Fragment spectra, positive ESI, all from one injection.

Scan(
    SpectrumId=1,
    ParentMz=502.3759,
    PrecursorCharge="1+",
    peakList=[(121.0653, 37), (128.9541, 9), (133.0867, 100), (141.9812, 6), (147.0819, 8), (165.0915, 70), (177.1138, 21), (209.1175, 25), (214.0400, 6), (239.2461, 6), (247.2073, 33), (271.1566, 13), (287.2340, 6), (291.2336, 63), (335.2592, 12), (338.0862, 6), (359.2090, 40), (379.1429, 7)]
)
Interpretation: Main product ions: 359.2090 C18H31O7+, 247.2073 C17H27O+, 209.1175 C12H17O3+, 165.0915 C10H13O2+, 147.0819 C10H11O+, 121.0653 C8H9O+. [M+NH4]+ of C27H48O7; a weak lead is CCCCCCCCCc1ccc(OCCOCCOCCOCCOCCOCCO)cc1 or something close to it. Likely class: Benzene and substituted derivatives. tR 10.6 min.
Ranked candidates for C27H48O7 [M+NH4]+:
CCCCCCCCCc1ccc(OCCOCCOCCOCCOCCOCCO)cc1, p=0.37
CCCCCCC(C)(C)c1ccc(OCCOCCOCCOCCOCCOCCO)cc1, p=0.29
CCC(C)CCC(CC)c1ccc(OCCOCCOCCOCCOCCOCCO)cc1, p=0.04
none of these, p=0.30

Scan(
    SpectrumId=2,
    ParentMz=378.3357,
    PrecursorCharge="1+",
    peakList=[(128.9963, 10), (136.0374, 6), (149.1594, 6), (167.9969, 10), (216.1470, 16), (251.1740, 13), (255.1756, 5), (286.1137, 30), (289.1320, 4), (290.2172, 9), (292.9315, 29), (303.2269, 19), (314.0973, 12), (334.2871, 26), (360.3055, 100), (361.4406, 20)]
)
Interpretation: The ion is C22H45NNaO2+. This ion alone may not settle the call. Some main peaks are unassigned, so the spectrum may be mixed. tR 10.6 min.

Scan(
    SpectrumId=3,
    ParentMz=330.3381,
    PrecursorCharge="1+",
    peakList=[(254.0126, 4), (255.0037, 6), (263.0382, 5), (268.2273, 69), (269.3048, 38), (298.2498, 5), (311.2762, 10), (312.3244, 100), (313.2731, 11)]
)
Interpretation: Ion formula probably C20H44NO2+. Some main peaks are unassigned, so the spectrum may be mixed. tR 10.8 min.

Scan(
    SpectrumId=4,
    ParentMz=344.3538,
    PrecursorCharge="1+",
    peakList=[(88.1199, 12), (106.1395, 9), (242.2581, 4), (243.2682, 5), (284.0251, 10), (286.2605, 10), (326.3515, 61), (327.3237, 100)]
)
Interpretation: The ion is C21H46NO2+. tR 10.8 min.

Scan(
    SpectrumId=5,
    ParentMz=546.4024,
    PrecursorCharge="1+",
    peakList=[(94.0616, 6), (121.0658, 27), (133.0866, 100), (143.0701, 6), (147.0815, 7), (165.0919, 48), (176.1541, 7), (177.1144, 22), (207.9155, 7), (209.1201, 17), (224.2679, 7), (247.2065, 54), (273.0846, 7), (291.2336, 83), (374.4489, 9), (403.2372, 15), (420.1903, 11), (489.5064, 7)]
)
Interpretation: [M+NH4]+ of C29H52O8; a weak lead is CCCCCCCCCc1ccc(OCCOCCOCCOCCOCCOCCOCCO)cc1 or something close to it. tR 10.8 min.
Ranked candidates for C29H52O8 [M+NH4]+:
CCCCCCCCCc1ccc(OCCOCCOCCOCCOCCOCCOCCO)cc1, p=0.21
CCCCCCC(C)(C)c1ccc(OCCOCCOCCOCCOCCOCCOCCO)cc1, p=0.17
none of these, p=0.62

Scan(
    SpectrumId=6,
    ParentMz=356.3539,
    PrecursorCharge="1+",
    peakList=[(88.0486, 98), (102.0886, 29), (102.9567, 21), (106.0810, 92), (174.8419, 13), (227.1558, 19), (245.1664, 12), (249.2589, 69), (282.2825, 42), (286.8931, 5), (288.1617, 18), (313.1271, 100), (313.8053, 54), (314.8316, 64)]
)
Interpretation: Ion formula probably C22H46NO2+. Some main peaks are unassigned, so the spectrum may be mixed. tR 10.8 min.

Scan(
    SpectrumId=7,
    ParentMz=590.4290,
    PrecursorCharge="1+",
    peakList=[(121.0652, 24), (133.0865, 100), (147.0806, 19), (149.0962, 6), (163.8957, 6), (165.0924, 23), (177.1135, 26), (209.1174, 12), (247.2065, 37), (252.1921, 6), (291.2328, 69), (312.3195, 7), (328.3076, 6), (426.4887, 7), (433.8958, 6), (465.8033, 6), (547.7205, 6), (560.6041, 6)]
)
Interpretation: Fragments: 291.2328 C19H31O2+, 247.2065 C17H27O+, 165.0924 C10H13O2+, 121.0652 C8H9O+. [M+NH4]+ of C31H56O9; a weak lead is CCCCCCCCCc1ccc(OCCOCCOCCOCCOCCOCCOCCOCCO)cc1 or something close to it. tR 10.9 min.
Ranked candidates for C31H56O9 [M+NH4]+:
CCCCCCCCCc1ccc(OCCOCCOCCOCCOCCOCCOCCOCCO)cc1, p=0.33
CCC(C)CCC(CC)c1ccc(OCCOCCOCCOCCOCCOCCOCCOCCO)cc1, p=0.04
CCCCCCC(C)(C)c1ccc(OCCOCCOCCOCCOCCOCCOCCOCCO)cc1, p=0.04
CCCCC(CCCC)c1ccc(OCCOCCOCCOCCOCCOCCOCCOCCO)cc1, p=0.03
none of these, p=0.56

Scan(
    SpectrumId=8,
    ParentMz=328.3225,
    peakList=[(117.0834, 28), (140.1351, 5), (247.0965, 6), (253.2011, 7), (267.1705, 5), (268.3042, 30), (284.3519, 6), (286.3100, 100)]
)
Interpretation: Ion formula probably C20H42NO2+. tR 11.0 min.

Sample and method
Organism or sample type: Homo sapiens
Instrument: LTQ Orbitrap Velos
Preparation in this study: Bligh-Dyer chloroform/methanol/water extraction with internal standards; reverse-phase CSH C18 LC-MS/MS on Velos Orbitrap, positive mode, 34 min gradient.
Material: cells
Strain: HEK293T
Time: 48 h
Treatment: viral protein orf7b plasmid
Title: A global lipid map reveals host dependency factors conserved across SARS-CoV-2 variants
